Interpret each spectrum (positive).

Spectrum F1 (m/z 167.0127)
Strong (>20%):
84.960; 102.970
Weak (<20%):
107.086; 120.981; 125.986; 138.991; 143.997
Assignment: Likely inorganic or metal-containing ion. tR 434 s.

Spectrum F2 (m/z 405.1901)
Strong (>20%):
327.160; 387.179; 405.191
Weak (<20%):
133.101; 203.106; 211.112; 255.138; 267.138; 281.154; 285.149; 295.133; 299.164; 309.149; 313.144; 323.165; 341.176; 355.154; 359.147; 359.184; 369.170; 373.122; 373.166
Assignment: Ion C22H29O7+, likely [M+H]+ of C22H28O7; structure open. tR 437 s.
Peak formulas, by exact mass: 133.101: C10H13+ | 203.106: C13H15O2+ | 211.112: C15H15O+ | 255.138: C17H19O2+ | 267.138: C18H19O2+ | 281.154: C19H21O2+ | 285.149: C18H21O3+ | 295.133: C19H19O3+ | 299.164: C19H23O3+ | 309.149: C20H21O3+ (C2H8O4 lost) | 313.144: C19H21O4+ (C3H8O3 lost) | 323.165: C21H23O3+ (CH6O4 lost) | 327.160: C20H23O4+ (C2H6O3 lost) | 355.154: C21H23O5+ (CH6O2 lost) | 359.184: C21H27O5+ (CH2O2 lost) | 369.170: C22H25O5+ (2 H2O lost) | 387.179: C22H27O6+ (H2O lost) | 405.191: C22H29O7+ precursor

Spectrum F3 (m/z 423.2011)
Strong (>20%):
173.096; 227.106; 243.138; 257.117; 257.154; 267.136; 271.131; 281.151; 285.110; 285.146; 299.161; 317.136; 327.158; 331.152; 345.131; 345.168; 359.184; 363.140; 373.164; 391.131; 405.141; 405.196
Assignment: Composition C22H31O8+; not identified further. A better scan would help confirm this. tR 439 s.

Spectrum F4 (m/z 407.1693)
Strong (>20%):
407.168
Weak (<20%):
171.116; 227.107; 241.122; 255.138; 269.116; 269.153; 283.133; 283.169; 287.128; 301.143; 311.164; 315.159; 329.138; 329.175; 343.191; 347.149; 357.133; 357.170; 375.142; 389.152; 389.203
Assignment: Ion C21H27O8+, likely [M+H]+ of C21H26O8; structure open. tR 443 s.
Peak formulas, by exact mass: 171.116: C13H15+ | 227.107: C15H15O2+ | 241.122: C16H17O2+ | 255.138: C17H19O2+ | 269.116: C17H17O3+ | 269.153: C18H21O2+ | 283.133: C18H19O3+ | 283.169: C19H23O2+ | 287.128: C17H19O4+ | 301.143: C18H21O4+ | 311.164: C20H23O3+ (CH4O5 lost) | 315.159: C19H23O4+ (C2H4O4 lost) | 329.138: C19H21O5+ (C2H6O3 lost) | 329.175: C20H25O4+ (CH2O4 lost) | 347.149: C19H23O6+ (C2H4O2 lost) | 357.133: C20H21O6+ (CH6O2 lost) | 407.168: C21H27O8+ precursor

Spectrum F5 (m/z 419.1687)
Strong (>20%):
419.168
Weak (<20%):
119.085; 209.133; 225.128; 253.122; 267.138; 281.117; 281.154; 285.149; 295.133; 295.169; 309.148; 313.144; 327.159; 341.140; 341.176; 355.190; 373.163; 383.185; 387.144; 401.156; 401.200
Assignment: Ion formula probably C22H27O8+. This ion alone may not settle the call. tR 444 s.
Peak formulas, by exact mass: 119.085: C9H11+ | 209.133: C16H17+ | 225.128: C16H17O+ | 253.122: C17H17O2+ | 267.138: C18H19O2+ | 281.117: C18H17O3+ | 281.154: C19H21O2+ | 285.149: C18H21O3+ | 295.133: C19H19O3+ | 295.169: C20H23O2+ | 309.148: C20H21O3+ | 313.144: C19H21O4+ | 327.159: C20H23O4+ (C2H4O4 lost) | 341.176: C21H25O4+ (CH2O4 lost) | 387.144: C21H23O7+ (CH4O lost) | 419.168: C22H27O8+ precursor

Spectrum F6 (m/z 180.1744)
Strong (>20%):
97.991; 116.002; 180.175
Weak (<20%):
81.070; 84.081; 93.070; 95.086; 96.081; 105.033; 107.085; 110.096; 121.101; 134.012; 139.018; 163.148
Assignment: Composition C12H22N+; not identified further. A better scan would help confirm this. Much of the strong signal is not assigned to this ion. tR 444 s.

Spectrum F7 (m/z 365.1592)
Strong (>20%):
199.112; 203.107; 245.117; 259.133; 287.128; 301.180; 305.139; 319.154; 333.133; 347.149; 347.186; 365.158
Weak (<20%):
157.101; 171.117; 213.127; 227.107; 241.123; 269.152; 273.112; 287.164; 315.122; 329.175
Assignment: Ion C19H25O7+, likely [M+H]+ of C19H24O7; structure open. tR 449 s.
Peak formulas, by exact mass: 157.101: C12H13+ | 171.117: C13H15+ | 199.112: C14H15O+ | 203.107: C13H15O2+ | 213.127: C15H17O+ | 227.107: C15H15O2+ | 241.123: C16H17O2+ | 245.117: C15H17O3+ | 259.133: C16H19O3+ | 273.112: C16H17O4+ (C3H8O3 lost) | 287.128: C17H19O4+ (C2H6O3 lost) | 287.164: C18H23O3+ (CH2O4 lost) | 305.139: C17H21O5+ (C2H4O2 lost) | 315.122: C18H19O5+ (CH6O2 lost) | 319.154: C18H23O5+ (CH2O2 lost) | 333.133: C18H21O6+ (CH4O lost) | 347.149: C19H23O6+ (H2O lost) | 365.158: C19H25O7+ precursor

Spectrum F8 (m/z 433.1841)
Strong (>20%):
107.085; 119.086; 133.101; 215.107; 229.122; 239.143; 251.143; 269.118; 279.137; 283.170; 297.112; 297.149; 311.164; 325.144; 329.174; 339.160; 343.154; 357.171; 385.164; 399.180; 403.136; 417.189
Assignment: Ion formula probably C23H29O8+. A better scan would help confirm this. tR 449 s.
Peak formulas, by exact mass: 107.085: C8H11+ | 119.086: C9H11+ | 133.101: C10H13+ | 215.107: C14H15O2+ | 229.122: C15H17O2+ | 239.143: C17H19O+ | 251.143: C18H19O+ | 269.118: C17H17O3+ | 283.170: C19H23O2+ | 297.112: C18H17O4+ | 297.149: C19H21O3+ | 311.164: C20H23O3+ | 325.144: C20H21O4+ | 329.174: C20H25O4+ | 339.160: C21H23O4+ (C2H6O4 lost) | 343.154: C20H23O5+ (C3H6O3 lost) | 357.171: C21H25O5+ (C2H4O3 lost) | 385.164: C22H25O6+ (CH4O2 lost)

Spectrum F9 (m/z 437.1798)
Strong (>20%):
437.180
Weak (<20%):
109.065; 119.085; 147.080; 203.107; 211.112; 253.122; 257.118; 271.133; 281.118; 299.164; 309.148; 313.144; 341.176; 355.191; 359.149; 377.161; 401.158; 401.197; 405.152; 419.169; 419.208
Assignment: Ion C22H29O9+, likely [M+H]+ of C22H28O9; structure open. tR 450 s.
Peak formulas, by exact mass: 109.065: C7H9O+ | 119.085: C9H11+ | 147.080: C10H11O+ | 203.107: C13H15O2+ | 211.112: C15H15O+ | 253.122: C17H17O2+ | 257.118: C16H17O3+ | 271.133: C17H19O3+ | 299.164: C19H23O3+ | 309.148: C20H21O3+ | 313.144: C19H21O4+ | 341.176: C21H25O4+ (CH4O5 lost) | 359.149: C20H23O6+ (C2H6O3 lost) | 401.158: C22H25O7+ (2 H2O lost) | 437.180: C22H29O9+ precursor

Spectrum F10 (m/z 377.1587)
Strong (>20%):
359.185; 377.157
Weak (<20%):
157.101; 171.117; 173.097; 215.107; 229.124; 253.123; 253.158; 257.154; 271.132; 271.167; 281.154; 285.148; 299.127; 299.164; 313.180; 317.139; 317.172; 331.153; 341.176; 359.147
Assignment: Composition C20H25O7+; not identified further. May be an in-source fragment. tR 455 s.
Peak formulas, by exact mass: 157.101: C12H13+ | 171.117: C13H15+ | 173.097: C12H13O+ | 215.107: C14H15O2+ | 253.123: C17H17O2+ | 253.158: C18H21O+ | 257.154: C17H21O2+ | 271.132: C17H19O3+ | 281.154: C19H21O2+ (CH4O5 lost) | 285.148: C18H21O3+ (C2H4O4 lost) | 299.127: C18H19O4+ (C2H6O3 lost) | 299.164: C19H23O3+ (CH2O4 lost) | 317.139: C18H21O5+ (C2H4O2 lost) | 331.153: C19H23O5+ (CH2O2 lost) | 377.157: C20H25O7+ precursor

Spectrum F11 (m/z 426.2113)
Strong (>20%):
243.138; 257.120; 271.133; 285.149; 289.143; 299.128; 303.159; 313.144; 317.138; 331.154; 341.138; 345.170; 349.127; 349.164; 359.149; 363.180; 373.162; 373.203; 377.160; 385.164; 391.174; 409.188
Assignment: Ion C21H32NO8+, likely [M+NH4]+ of C21H28O8; structure open. tR 456 s.
Peak formulas, by exact mass: 243.138: C16H19O2+ | 285.149: C18H21O3+ | 289.143: C17H21O4+ | 299.128: C18H19O4+ | 303.159: C18H23O4+ | 313.144: C19H21O4+ | 317.138: C18H21O5+ | 331.154: C19H23O5+ (C2H9NO3 lost) | 341.138: C20H21O5+ (CH11NO3 lost) | 345.170: C20H25O5+ (CH7NO3 lost) | 349.127: C18H21O7+ (C3H11NO lost) | 349.164: C19H25O6+ (C2H7NO2 lost) | 359.149: C20H23O6+ (CH9NO2 lost) | 363.180: C20H27O6+ (CH5NO2 lost) | 377.160: C20H25O7+ (CH7NO lost)

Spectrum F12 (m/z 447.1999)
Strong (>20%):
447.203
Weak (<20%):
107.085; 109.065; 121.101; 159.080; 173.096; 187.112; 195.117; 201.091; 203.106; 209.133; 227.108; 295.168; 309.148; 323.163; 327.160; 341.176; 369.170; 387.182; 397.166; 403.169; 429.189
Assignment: Composition C24H31O8+; not identified further. A better scan would help confirm this. tR 461 s.
Peak formulas, by exact mass: 107.085: C8H11+ | 109.065: C7H9O+ | 121.101: C9H13+ | 159.080: C11H11O+ | 173.096: C12H13O+ | 187.112: C13H15O+ | 195.117: C15H15+ | 201.091: C13H13O2+ | 203.106: C13H15O2+ | 209.133: C16H17+ | 227.108: C15H15O2+ | 309.148: C20H21O3+ | 341.176: C21H25O4+ | 369.170: C22H25O5+ (C2H6O3 lost) | 447.203: C24H31O8+ precursor

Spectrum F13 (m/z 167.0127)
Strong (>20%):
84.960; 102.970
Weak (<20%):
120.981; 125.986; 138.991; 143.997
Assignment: Likely inorganic or metal-containing ion. tR 464 s.

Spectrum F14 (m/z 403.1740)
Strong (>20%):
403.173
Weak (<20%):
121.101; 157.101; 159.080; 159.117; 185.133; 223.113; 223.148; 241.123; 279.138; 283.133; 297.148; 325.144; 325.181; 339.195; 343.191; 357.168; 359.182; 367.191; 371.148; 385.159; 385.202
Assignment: Ion formula probably C22H27O7+. tR 465 s.
Peak formulas, by exact mass: 121.101: C9H13+ | 157.101: C12H13+ | 159.080: C11H11O+ | 159.117: C12H15+ | 185.133: C14H17+ | 223.148: C17H19+ | 241.123: C16H17O2+ | 279.138: C19H19O2+ | 283.133: C18H19O3+ | 297.148: C19H21O3+ | 325.144: C20H21O4+ (C2H6O3 lost) | 325.181: C21H25O3+ (CH2O4 lost) | 371.148: C21H23O6+ (CH4O lost) | 403.173: C22H27O7+ precursor

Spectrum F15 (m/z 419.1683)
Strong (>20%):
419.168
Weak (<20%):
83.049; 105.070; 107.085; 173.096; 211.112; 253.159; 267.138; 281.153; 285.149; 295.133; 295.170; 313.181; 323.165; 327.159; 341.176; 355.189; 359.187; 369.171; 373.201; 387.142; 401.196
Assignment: Ion formula probably C22H27O8+. A better scan would help confirm this. tR 473 s.
Peak formulas, by exact mass: 83.049: C5H7O+ | 105.070: C8H9+ | 107.085: C8H11+ | 173.096: C12H13O+ | 211.112: C15H15O+ | 253.159: C18H21O+ | 267.138: C18H19O2+ | 281.153: C19H21O2+ | 285.149: C18H21O3+ | 295.133: C19H19O3+ | 295.170: C20H23O2+ | 313.181: C20H25O3+ | 323.165: C21H23O3+ (CH4O5 lost) | 327.159: C20H23O4+ (C2H4O4 lost) | 341.176: C21H25O4+ (CH2O4 lost) | 419.168: C22H27O8+ precursor

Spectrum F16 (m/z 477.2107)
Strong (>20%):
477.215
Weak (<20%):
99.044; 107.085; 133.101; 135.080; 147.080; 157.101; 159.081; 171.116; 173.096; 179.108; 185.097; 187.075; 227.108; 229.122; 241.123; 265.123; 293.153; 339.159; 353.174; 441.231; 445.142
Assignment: Composition C25H33O9+; not identified further. A better scan would help confirm this. tR 473 s.
Peak formulas, by exact mass: 99.044: C5H7O2+ | 107.085: C8H11+ | 133.101: C10H13+ | 135.080: C9H11O+ | 147.080: C10H11O+ | 157.101: C12H13+ | 159.081: C11H11O+ | 171.116: C13H15+ | 173.096: C12H13O+ | 185.097: C13H13O+ | 187.075: C12H11O2+ | 229.122: C15H17O2+ | 241.123: C16H17O2+ | 265.123: C18H17O2+ | 293.153: C20H21O2+ | 339.159: C21H23O4+ | 353.174: C22H25O4+ | 477.215: C25H33O9+ precursor

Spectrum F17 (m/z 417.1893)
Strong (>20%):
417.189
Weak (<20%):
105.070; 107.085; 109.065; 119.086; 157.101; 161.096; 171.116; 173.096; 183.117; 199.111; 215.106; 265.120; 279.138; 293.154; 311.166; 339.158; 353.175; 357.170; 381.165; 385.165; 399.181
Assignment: Ion formula probably C23H29O7+. A better scan would help confirm this. tR 478 s.
Peak formulas, by exact mass: 105.070: C8H9+ | 107.085: C8H11+ | 109.065: C7H9O+ | 119.086: C9H11+ | 157.101: C12H13+ | 161.096: C11H13O+ | 171.116: C13H15+ | 173.096: C12H13O+ | 183.117: C14H15+ | 199.111: C14H15O+ | 215.106: C14H15O2+ | 279.138: C19H19O2+ | 293.154: C20H21O2+ | 339.158: C21H23O4+ (C2H6O3 lost) | 353.175: C22H25O4+ (CH2O2 + H2O lost) | 357.170: C21H25O5+ (C2H4O2 lost) | 385.165: C22H25O6+ (CH4O lost) | 399.181: C23H27O6+ (H2O lost) | 417.189: C23H29O7+ precursor

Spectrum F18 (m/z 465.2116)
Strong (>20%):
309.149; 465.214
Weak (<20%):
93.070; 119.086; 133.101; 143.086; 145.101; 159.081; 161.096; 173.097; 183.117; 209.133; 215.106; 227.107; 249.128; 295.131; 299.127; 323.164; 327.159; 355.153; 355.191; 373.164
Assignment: Ion formula probably C24H33O9+. tR 483 s.
Ranked candidates for C24H32O9 [M+H]+: Renillafoulin A, CC(=O)OC1CCC(C)=CC2OC(=O)C(C)C2(O)C(OC(C)=O)C2C(C)(O)C(=O)C=CC12C: 0.09 | C=C1C(O)CC(OC(C)=O)C2(C)C(OC(C)=O)CCC(C)=CC3OC(=O)C4(C)OC34C(O)C12: 0.05 | excavatolide E, CC(=O)OC1CC(O)C(C)C2C1(C)C1(OC(C)=O)CCC(C)=CC3OC(=O)C4(C)OC34C21O: 0.05 | CC(=O)OC1CC(C)=CC2OC(=O)C(C)(O)C23OC3C2C(C)=CCC(OC(C)=O)C2(C)C1O: 0.04 | CC(=O)OCC1=CC2OC(=O)C(C)C2(O)C(O)C2C(C)C(=O)C=CC2(C)C(OC(C)=O)CC1: 0.04 | not listed: 0.73
Peak formulas, by exact mass: 93.070: C7H9+ | 119.086: C9H11+ | 133.101: C10H13+ | 143.086: C11H11+ | 145.101: C11H13+ | 159.081: C11H11O+ | 161.096: C11H13O+ | 173.097: C12H13O+ | 183.117: C14H15+ | 209.133: C16H17+ | 215.106: C14H15O2+ | 227.107: C15H15O2+ | 249.128: C18H17O+ | 323.164: C21H23O3+ | 327.159: C20H23O4+ | 355.153: C21H23O5+ | 355.191: C22H27O4+ | 373.164: C21H25O6+ (C3H8O3 lost) | 465.214: C24H33O9+ precursor

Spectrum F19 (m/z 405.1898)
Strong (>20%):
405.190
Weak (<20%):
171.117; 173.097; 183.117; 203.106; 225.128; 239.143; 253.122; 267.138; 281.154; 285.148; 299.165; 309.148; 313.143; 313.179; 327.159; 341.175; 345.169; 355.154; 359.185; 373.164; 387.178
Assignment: Ion C22H29O7+, likely [M+H]+ of C22H28O7; structure open. tR 492 s.
Peak formulas, by exact mass: 171.117: C13H15+ | 173.097: C12H13O+ | 183.117: C14H15+ | 203.106: C13H15O2+ | 225.128: C16H17O+ | 239.143: C17H19O+ | 253.122: C17H17O2+ | 267.138: C18H19O2+ | 281.154: C19H21O2+ | 285.148: C18H21O3+ | 299.165: C19H23O3+ | 309.148: C20H21O3+ (C2H8O4 lost) | 313.143: C19H21O4+ (C3H8O3 lost) | 313.179: C20H25O3+ (C2H4O4 lost) | 327.159: C20H23O4+ (C2H6O3 lost) | 341.175: C21H25O4+ (CH2O2 + H2O lost) | 345.169: C20H25O5+ (C2H4O2 lost) | 355.154: C21H23O5+ (CH6O2 lost) | 359.185: C21H27O5+ (CH2O2 lost) | 373.164: C21H25O6+ (CH4O lost) | 405.190: C22H29O7+ precursor

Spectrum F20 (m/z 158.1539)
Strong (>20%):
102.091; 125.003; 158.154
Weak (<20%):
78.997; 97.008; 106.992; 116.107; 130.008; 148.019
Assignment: Ion C9H20NO+, likely [M+H]+ of C9H19NO; structure open. tR 494 s.

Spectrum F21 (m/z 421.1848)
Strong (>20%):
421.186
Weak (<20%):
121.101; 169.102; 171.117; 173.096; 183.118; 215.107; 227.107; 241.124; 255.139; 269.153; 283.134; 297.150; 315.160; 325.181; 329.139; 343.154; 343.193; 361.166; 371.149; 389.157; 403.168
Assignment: Ion formula probably C22H29O8+. tR 494 s.
Peak formulas, by exact mass: 121.101: C9H13+ | 169.102: C13H13+ | 171.117: C13H15+ | 173.096: C12H13O+ | 183.118: C14H15+ | 215.107: C14H15O2+ | 227.107: C15H15O2+ | 269.153: C18H21O2+ | 315.160: C19H23O4+ | 325.181: C21H25O3+ (CH4O5 lost) | 343.154: C20H23O5+ (C2H6O3 lost) | 371.149: C21H23O6+ (CH6O2 lost) | 421.186: C22H29O8+ precursor

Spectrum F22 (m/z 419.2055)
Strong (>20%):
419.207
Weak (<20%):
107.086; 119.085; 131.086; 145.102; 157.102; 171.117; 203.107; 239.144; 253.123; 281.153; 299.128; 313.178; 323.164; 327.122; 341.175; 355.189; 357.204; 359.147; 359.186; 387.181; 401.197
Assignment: Ion formula probably C23H31O7+. tR 498 s.
Peak formulas, by exact mass: 107.086: C8H11+ | 119.085: C9H11+ | 131.086: C10H11+ | 145.102: C11H13+ | 157.102: C12H13+ | 171.117: C13H15+ | 203.107: C13H15O2+ | 239.144: C17H19O+ | 253.123: C17H17O2+ | 281.153: C19H21O2+ | 299.128: C18H19O4+ | 323.164: C21H23O3+ (C2H8O4 lost) | 341.175: C21H25O4+ (C2H6O3 lost) | 359.186: C21H27O5+ (C2H4O2 lost) | 387.181: C22H27O6+ (CH4O lost) | 401.197: C23H29O6+ (H2O lost) | 419.207: C23H31O7+ precursor

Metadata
Source given for the study: environmental samples
Acquired on: Q Exactive
Preparation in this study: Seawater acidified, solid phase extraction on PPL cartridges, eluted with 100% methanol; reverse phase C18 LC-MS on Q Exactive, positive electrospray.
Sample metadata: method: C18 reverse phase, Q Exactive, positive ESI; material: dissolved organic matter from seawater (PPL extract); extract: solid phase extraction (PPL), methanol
Study: Lab ETNP 2017 and 2018
